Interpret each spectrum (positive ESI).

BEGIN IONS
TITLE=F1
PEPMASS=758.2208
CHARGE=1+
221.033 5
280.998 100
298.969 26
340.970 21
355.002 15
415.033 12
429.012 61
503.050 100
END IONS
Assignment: Likely siloxane background ion. This scan alone may not settle the call. (p = 0.93). RT = 22.7 min

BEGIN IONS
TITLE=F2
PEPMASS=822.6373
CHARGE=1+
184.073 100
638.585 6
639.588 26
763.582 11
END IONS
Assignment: A weak lead: PC O-40:5, C48H88NO7P, [M+H]+. (p = 0.56). RT = 22.7 min.
Peak assignments: 639.588 C47H75+; 638.585 C43H76NO2+; 184.073 C5H15NO4P+

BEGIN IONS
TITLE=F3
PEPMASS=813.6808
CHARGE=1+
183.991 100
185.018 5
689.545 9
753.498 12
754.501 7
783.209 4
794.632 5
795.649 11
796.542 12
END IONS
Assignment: Ion formula probably C47H94N2O6P+. This scan alone may not settle the call. RT = 22.8 min

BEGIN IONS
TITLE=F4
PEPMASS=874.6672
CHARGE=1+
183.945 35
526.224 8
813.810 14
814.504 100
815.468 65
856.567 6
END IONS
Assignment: Ion formula probably C52H93NO7P+. This scan alone may not settle the call. Some main peaks are unassigned, so the spectrum may be mixed. RT = 22.8 min

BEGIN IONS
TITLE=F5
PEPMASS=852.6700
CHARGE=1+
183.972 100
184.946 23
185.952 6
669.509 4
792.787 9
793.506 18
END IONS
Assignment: Ion formula probably C50H93NO7P+. The selected precursor is its M+2 isotope peak. RT = 22.9 min

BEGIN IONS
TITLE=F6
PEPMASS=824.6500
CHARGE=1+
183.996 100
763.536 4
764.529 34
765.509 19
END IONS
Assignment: Ion formula probably C48H91NO7P+. This scan alone may not settle the call. RT = 22.9 min

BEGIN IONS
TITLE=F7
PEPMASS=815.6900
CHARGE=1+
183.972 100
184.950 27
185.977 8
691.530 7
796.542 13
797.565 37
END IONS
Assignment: Ion formula probably C47H94N2O6P+. The selected precursor is its M+2 isotope peak. RT = 22.9 min

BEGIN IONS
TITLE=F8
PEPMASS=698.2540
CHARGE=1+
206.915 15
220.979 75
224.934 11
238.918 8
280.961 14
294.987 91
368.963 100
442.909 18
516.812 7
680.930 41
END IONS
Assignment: Likely siloxane background ion. This scan alone may not settle the call. (p = 0.93). RT = 23.0 min

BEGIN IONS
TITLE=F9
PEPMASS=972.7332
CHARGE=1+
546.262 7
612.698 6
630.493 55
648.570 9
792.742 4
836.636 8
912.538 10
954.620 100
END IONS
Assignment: Ion formula probably C54H102NO13+. This scan alone may not settle the call. Some main peaks are unassigned, so the spectrum may be mixed. RT = 23.0 min

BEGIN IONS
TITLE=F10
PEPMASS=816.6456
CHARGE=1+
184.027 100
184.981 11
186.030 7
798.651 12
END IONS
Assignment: The ion is C46H91NO8P+. This scan alone may not settle the call. RT = 23.1 min

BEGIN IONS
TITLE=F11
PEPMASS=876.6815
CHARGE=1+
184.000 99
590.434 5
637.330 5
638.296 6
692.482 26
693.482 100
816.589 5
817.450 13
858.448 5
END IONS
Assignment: A weak lead: PC O-44:6, C52H94NO7P, [M+H]+. This scan alone may not settle the call. (p = 0.67). RT = 23.1 min.
Peak assignments: 693.482 C40H70O7P+; 590.434 C35H61NO4P+; 184.000 C3H7NO6P+

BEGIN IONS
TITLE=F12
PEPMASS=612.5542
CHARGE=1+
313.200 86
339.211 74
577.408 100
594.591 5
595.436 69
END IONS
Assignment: Ion formula probably C37H74NO5+. Some main peaks are unassigned, so the spectrum may be mixed. RT = 23.3 min

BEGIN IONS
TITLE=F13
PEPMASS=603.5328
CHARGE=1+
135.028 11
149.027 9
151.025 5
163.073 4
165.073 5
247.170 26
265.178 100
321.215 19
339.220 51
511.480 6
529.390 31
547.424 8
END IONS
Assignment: The ion is C39H71O4+. This scan alone may not settle the call. RT = 23.3 min

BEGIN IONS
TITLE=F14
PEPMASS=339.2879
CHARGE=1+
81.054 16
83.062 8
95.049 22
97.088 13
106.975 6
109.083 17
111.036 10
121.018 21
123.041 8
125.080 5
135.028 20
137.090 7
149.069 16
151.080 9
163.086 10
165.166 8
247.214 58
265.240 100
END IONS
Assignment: The ion is C21H39O3+. This scan alone may not settle the call. Some main peaks are unassigned, so the spectrum may be mixed. RT = 23.3 min

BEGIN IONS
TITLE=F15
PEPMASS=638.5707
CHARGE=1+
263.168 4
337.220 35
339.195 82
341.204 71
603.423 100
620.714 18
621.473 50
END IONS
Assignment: Ion formula probably C39H76NO5+. This scan alone may not settle the call. Some main peaks are unassigned, so the spectrum may be mixed. RT = 23.4 min

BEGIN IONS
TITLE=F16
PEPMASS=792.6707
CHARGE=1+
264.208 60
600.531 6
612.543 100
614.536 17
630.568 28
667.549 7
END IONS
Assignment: The ion is C48H90NO7+. This scan alone may not settle the call. (p = 0.97). RT = 23.5 min.
Peak assignments: 667.549 C40H75O7+; 630.568 C37H76NO6+; 614.536 C36H72NO6+; 264.208 C17H28O2+•

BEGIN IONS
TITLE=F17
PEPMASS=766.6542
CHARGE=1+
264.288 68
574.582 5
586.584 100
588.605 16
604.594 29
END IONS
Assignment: The ion is C46H88NO7+. This scan alone may not settle the call. RT = 23.5 min

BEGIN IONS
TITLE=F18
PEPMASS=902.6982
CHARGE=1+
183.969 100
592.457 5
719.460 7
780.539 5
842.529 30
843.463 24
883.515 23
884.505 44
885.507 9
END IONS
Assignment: Ion formula probably C54H97NO7P+. This scan alone may not settle the call. Some main peaks are unassigned, so the spectrum may be mixed. RT = 23.6 min

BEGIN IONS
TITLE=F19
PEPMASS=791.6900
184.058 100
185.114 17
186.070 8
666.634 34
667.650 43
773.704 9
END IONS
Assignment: Ion formula probably C45H94N2O6P+. The selected precursor is its M+2 isotope peak. RT = 23.6 min

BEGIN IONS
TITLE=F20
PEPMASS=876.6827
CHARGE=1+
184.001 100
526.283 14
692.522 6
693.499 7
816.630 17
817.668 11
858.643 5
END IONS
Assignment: Likely the lipid PC O-44:6 (C52H94NO7P, [M+H]+). This scan alone may not settle the call. (p = 0.71). RT = 23.6 min.
Peak assignments: 817.668 C50H92NO5P+•; 184.001 C3H7NO6P+

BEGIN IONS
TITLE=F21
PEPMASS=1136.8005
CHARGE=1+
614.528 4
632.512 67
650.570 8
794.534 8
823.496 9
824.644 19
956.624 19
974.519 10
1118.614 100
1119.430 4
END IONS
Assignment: Ion formula probably C60H114NO18+. This scan alone may not settle the call. RT = 23.7 min

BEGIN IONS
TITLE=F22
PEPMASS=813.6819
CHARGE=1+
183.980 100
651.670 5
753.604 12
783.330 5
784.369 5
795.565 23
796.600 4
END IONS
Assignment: Ion C47H94N2O6P+, likely [M+H]+ of C47H93N2O6P; structure open. This scan alone may not settle the call. (p = 0.74). RT = 23.7 min.
Peak assignments: 753.604 C44H84NO6P+•

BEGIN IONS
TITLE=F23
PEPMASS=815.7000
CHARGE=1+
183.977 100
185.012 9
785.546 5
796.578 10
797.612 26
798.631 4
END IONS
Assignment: Ion formula probably C47H96N2O6P+. This scan alone may not settle the call. Some main peaks are unassigned, so the spectrum may be mixed. RT = 23.8 min

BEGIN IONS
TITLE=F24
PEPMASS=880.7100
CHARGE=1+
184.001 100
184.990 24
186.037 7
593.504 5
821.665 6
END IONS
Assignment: Likely the lipid PC O-44:4 (C52H98NO7P, [M+H]+). This scan alone may not settle the call. (p = 0.80). RT = 23.9 min.
Peak assignments: 593.504 C37H70O3P+; 184.001 C3H7NO6P+

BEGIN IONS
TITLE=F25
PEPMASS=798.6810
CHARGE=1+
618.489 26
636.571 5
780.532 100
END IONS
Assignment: The ion is C47H92NO8+. This scan alone may not settle the call. Some main peaks are unassigned, so the spectrum may be mixed. RT = 23.9 min

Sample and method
Source: Homo sapiens
Mass spectrometer: LTQ Velos ETD
Study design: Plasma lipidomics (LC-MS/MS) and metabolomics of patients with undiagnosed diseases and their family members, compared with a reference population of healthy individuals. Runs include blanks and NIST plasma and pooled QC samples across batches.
Material: blood plasma
Method: LC-MS/MS lipidomics, positive mode
Clinical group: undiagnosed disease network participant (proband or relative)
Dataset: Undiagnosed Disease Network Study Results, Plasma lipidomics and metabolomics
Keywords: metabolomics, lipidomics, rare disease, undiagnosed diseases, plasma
